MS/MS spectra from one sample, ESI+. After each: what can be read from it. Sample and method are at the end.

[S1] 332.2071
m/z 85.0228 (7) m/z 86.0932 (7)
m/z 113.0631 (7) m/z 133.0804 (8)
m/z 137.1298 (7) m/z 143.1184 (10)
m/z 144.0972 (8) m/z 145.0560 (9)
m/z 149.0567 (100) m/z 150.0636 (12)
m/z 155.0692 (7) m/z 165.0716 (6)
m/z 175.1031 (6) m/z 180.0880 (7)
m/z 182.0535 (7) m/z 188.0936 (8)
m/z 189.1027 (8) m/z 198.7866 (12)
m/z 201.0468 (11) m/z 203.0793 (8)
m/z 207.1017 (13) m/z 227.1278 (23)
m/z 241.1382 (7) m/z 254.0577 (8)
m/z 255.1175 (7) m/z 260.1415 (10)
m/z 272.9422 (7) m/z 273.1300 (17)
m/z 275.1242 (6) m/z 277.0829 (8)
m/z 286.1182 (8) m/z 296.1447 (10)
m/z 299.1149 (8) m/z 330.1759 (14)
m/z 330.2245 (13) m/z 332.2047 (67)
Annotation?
Ion formula probably C16H30NO6+. A better scan would help confirm this. Some main peaks are unassigned, so the spectrum may be mixed. Elutes at 151 s.

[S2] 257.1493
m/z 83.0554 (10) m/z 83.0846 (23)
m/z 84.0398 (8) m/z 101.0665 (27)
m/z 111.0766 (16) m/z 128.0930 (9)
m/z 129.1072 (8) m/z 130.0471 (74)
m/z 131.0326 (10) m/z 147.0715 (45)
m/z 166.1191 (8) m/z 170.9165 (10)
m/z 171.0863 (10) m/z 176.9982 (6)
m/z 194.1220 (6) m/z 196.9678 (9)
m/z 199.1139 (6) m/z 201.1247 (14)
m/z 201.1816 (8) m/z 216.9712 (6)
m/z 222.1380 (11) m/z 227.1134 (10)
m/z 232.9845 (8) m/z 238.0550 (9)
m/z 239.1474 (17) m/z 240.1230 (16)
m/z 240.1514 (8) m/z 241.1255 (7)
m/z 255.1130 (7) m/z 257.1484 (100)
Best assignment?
Likely formula C12H20N2O4 ([M+H]+, ion C12H21N2O4+). Elutes at 153 s.

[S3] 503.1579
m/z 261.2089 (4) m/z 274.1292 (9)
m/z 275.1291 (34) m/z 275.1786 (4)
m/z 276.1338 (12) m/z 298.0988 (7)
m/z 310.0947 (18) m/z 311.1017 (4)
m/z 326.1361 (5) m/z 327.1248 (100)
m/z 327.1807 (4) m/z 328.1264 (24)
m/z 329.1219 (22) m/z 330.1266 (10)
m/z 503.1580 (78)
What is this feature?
Tentatively O=C(O)C1OC(Oc2cnc3c(c2)CCc2cc(Cl)ccc2C3=C2CCNCC2)C(O)C(O)C1O or a related isomer (C25H27ClN2O7, [M+H]+). Elutes at 153 s.
Fragment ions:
- m/z 274.1292 C12H20NO6+
- m/z 298.0988 C18H17ClNO+
- m/z 327.1248 C19H20ClN2O+
- m/z 503.1580 C25H28ClN2O7+ (precursor)
Possible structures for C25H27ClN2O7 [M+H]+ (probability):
- 0.50 O=C(O)C1OC(Oc2cnc3c(c2)CCc2cc(Cl)ccc2C3=C2CCNCC2)C(O)C(O)C1O
- 0.50 something else

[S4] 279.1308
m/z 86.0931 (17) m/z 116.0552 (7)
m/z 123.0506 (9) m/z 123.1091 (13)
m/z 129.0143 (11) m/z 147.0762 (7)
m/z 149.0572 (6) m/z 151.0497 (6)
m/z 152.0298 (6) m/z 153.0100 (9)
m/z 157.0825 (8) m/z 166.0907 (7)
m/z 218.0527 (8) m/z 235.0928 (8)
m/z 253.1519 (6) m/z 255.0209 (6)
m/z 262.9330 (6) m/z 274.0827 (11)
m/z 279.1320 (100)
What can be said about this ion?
Ion formula probably C12H20N2NaO4+. Another ion of the same compound would help confirm this. Elutes at 153 s.

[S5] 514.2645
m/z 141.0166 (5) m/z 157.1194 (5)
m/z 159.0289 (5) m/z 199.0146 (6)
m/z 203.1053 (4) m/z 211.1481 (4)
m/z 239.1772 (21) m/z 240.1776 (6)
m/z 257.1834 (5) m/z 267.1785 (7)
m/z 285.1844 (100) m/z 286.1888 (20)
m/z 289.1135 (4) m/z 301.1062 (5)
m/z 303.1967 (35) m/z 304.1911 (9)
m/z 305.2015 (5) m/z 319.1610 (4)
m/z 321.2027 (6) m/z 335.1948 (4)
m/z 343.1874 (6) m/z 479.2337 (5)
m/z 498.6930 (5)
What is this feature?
Ion formula probably C25H40NO10+. Elutes at 156 s.
Fragment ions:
- m/z 141.0166 C6H5O4+
- m/z 159.0289 C6H7O5+
- m/z 203.1053 C13H15O2+
- m/z 211.1481 C16H19+
- m/z 239.1772 C18H23+
- m/z 267.1785 C12H27O6+
- m/z 285.1844 C19H25O2+
- m/z 289.1135 C9H21O10+
- m/z 304.1911 C18H26NO3+
- m/z 321.2027 C19H29O4+

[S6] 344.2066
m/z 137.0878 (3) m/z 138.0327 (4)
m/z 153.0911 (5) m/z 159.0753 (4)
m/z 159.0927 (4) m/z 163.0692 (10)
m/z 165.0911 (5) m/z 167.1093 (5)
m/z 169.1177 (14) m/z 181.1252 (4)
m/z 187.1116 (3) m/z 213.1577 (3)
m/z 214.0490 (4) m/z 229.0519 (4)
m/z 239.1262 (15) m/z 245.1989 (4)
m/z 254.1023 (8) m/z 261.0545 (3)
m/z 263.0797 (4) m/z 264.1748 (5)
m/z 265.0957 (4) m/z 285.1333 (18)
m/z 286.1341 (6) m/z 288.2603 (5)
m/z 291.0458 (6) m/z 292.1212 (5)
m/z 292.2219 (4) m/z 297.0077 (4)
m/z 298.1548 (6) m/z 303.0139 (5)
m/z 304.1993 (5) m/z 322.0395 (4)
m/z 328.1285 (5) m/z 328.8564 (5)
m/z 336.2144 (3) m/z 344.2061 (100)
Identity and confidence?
Ion formula C17H30NO6+; adduct and structure open. A better scan would help confirm this. Elutes at 158 s.

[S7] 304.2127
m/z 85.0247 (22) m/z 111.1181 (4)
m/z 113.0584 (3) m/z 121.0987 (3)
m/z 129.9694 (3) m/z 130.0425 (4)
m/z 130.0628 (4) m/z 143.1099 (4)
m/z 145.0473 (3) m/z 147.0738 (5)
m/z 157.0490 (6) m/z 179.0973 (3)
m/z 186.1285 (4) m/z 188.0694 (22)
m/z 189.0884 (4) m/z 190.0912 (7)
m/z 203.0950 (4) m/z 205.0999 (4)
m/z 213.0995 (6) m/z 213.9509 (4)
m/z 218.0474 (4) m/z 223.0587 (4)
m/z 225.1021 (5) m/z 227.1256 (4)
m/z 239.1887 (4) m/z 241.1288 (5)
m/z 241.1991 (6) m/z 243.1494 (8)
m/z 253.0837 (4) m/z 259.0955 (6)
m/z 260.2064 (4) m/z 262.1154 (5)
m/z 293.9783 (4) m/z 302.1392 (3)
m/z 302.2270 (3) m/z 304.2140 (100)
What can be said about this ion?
Ion formula probably C15H30NO5+. A better scan would help confirm this. Elutes at 159 s.

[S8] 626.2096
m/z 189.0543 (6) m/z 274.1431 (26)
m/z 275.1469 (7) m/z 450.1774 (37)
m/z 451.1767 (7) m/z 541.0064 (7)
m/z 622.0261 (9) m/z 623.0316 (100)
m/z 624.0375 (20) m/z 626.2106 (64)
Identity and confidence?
Likely formula C28H35NO15 ([M+H]+, ion C28H36NO15+). Elutes at 160 s.

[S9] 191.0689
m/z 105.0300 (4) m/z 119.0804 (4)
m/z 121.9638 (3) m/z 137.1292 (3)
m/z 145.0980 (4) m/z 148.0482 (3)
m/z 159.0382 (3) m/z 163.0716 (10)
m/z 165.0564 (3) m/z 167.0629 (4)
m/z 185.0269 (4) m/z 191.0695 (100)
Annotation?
Ion formula probably C11H11O3+. Possibly formed in the source. Elutes at 160 s.

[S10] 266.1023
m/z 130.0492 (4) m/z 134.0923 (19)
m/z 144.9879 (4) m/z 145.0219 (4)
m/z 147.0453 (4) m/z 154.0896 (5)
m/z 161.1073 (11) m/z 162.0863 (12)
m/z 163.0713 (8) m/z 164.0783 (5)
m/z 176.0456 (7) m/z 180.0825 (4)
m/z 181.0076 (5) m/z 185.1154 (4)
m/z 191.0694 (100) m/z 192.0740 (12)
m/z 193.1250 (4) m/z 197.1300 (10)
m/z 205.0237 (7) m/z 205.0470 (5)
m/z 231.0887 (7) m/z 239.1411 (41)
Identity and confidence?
Ion formula probably C13H16NO5+. Elutes at 161 s.

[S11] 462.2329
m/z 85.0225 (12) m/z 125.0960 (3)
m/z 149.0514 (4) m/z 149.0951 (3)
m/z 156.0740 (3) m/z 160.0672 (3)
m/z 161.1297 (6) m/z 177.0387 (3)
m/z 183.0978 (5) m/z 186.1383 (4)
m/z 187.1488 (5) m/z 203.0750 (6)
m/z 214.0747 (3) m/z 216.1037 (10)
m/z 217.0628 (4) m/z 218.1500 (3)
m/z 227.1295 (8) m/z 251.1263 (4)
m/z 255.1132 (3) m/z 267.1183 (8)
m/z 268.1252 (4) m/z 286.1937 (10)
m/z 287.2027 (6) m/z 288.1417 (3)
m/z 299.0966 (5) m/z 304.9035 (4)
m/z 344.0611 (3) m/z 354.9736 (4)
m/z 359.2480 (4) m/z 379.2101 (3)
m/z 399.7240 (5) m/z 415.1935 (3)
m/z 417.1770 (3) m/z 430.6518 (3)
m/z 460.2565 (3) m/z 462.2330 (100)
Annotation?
Ion formula probably C21H36NO10+. Possibly formed in the source. Elutes at 162 s.

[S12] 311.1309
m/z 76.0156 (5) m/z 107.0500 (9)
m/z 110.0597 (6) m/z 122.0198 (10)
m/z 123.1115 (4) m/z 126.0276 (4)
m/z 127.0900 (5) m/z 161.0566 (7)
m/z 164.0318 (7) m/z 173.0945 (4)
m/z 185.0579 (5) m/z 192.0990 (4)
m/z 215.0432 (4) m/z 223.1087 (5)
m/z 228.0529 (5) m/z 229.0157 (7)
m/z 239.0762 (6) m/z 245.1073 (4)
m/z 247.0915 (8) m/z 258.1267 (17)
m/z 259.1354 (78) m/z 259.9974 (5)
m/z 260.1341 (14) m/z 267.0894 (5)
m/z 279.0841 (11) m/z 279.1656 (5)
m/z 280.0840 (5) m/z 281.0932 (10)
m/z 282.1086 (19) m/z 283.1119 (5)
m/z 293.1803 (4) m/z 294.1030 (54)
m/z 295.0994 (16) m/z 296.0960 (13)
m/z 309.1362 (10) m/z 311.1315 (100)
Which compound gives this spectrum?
[M+H]+ of C19H19ClN2; best candidate, uncertain: Desloratadine, Clc1ccc2c(c1)CCc1cccnc1C2=C1CCNCC1. Class: Benzazepines. Elutes at 162 s.
Fragment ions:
- m/z 245.1073 C16H18Cl+ (C3H2N2 lost)
- m/z 267.0894 C18H16Cl+ (CH4N2 lost)
- m/z 294.1030 C19H17ClN+ (NH3 lost)
- m/z 295.0994 C18H16ClN2+ (CH4 lost)
- m/z 311.1315 C19H20ClN2+ (precursor)
Possible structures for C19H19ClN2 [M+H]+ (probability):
- 0.58 Desloratadine, Clc1ccc2c(c1)CCc1cccnc1C2=C1CCNCC1
- 0.07 Clc1ccc2c(c1)C(=C1CCNCC1)c1ncccc1CC2
- 0.04 Clc1cccc2c1CCc1cccnc1C2=C1CCNCC1
- 0.31 something else

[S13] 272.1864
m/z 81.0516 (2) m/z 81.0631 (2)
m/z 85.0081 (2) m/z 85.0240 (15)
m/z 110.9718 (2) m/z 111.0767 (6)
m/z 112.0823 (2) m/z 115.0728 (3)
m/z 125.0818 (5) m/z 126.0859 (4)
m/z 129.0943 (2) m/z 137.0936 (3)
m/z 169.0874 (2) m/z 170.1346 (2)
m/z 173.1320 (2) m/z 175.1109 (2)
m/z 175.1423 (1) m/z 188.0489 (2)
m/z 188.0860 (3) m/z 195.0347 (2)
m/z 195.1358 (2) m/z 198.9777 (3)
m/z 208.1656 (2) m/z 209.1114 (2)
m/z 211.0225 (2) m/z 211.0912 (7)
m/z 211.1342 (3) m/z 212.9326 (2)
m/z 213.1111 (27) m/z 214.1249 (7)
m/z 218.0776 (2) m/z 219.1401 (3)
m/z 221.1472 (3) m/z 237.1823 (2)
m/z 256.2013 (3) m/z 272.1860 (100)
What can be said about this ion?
Ion formula probably C14H26NO4+. A better scan would help confirm this. Elutes at 163 s.

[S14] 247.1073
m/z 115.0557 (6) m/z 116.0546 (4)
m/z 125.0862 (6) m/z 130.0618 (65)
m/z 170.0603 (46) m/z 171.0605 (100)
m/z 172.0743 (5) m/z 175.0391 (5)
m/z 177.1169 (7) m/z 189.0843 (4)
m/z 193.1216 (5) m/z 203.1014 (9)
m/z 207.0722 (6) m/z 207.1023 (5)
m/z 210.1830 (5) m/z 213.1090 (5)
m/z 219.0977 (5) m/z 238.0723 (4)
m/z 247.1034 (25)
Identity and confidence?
Likely formula C13H14N2O3 ([M+H]+, ion C13H15N2O3+). Elutes at 163 s.
Fragment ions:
- m/z 170.0603 C11H8NO+ (C2H7NO2 lost)
- m/z 172.0743 C11H10NO+ (C2H5NO2 lost)
- m/z 175.0391 C10H7O3+ (C3H8N2 lost)
- m/z 207.1023 C12H15O3+ (CN2 lost)
Possible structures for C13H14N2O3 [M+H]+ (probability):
- 0.28 N-Acetyltryptophan, CC(=O)NC(Cc1c[nH]c2ccccc12)C(=O)O
- 0.72 something else

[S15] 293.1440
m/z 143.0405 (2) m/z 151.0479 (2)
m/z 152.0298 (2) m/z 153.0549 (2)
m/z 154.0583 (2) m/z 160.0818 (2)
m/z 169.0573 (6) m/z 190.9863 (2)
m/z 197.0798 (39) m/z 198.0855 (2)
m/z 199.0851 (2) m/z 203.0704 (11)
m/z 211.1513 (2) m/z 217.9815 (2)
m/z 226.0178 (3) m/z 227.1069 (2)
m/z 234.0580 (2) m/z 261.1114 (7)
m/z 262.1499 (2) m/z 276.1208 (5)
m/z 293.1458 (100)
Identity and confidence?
Ion formula probably C13H22N2NaO4+. A better scan would help confirm this. Elutes at 167 s.
Fragment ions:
- m/z 143.0405 C3H8N2NaO3+
- m/z 152.0298 C5H7NNaO3+
- m/z 153.0549 C8H9O3+
- m/z 169.0573 C5H10N2NaO3+
- m/z 197.0798 C10H13O4+ (C3H9N2Na lost)
- m/z 276.1208 C13H19NNaO4+ (NH3 lost)
- m/z 293.1458 C13H22N2NaO4+ (precursor)

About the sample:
Sample origin: Homo sapiens
Acquired on: maXis
Material: urine
Clinical group: healthy
Study: DrugMetabolism
